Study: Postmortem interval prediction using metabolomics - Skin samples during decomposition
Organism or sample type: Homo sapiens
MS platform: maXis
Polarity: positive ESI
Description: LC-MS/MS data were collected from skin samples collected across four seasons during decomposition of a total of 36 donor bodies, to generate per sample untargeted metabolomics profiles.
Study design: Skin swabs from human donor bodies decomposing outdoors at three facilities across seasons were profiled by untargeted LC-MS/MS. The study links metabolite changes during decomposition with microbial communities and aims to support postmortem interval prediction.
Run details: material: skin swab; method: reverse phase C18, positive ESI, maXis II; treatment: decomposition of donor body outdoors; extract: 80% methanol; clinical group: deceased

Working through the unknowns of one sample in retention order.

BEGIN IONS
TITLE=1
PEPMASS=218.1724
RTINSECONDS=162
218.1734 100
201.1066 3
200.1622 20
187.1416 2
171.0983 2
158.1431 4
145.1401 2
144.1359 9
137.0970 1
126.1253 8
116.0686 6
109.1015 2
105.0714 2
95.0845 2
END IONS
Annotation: The ion is C11H24NO3+. A better scan would help confirm this.

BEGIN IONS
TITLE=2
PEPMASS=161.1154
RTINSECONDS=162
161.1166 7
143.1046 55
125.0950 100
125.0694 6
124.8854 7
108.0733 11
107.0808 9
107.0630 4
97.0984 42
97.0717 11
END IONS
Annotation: Likely formula C8H16O3 ([M+H]+, ion C8H17O3+).

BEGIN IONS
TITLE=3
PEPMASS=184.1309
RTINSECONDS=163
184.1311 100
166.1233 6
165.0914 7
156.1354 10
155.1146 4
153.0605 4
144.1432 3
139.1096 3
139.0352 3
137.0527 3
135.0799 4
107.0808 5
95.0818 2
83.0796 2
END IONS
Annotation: Best ion formula, uncertain: C10H18NO2+. This ion alone may not settle the call.

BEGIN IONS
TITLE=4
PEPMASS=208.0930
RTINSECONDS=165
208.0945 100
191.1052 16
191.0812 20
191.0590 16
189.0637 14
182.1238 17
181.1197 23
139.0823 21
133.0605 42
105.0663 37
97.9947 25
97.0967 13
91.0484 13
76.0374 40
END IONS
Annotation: Best ion formula, uncertain: C9H15NNaO3+. A better scan would help confirm this.

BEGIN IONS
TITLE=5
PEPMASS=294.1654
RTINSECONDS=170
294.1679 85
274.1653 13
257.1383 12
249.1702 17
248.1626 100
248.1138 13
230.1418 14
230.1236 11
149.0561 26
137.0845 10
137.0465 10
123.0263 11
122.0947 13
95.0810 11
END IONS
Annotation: Precursor loses CH2O2 to 248.1626. Ranked ion formulas (unconfirmed): C11H24N3O6+, score 0.41.

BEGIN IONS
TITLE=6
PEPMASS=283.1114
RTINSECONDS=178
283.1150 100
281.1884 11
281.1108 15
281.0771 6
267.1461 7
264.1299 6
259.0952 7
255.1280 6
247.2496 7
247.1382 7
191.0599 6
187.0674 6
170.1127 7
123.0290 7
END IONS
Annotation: Best ion formula, uncertain: C12H20NaO6+. This ion alone may not settle the call.

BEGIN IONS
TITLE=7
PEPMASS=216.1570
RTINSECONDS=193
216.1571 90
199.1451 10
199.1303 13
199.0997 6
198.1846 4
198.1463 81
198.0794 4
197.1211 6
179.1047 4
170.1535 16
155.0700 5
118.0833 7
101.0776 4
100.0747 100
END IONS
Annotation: Best ion formula, uncertain: C11H22NO3+.
Peak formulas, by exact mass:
216.1571 C11H22NO3+ (precursor)
170.1535 C10H20NO+ (loss of CH2O2)
100.0747 C5H10NO+

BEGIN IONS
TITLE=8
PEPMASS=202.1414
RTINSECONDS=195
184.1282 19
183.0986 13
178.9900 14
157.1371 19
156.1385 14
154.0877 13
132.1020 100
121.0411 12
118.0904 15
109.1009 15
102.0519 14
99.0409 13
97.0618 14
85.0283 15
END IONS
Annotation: Ranked ion formulas (unconfirmed): C10H20NO3+, score 0.42.
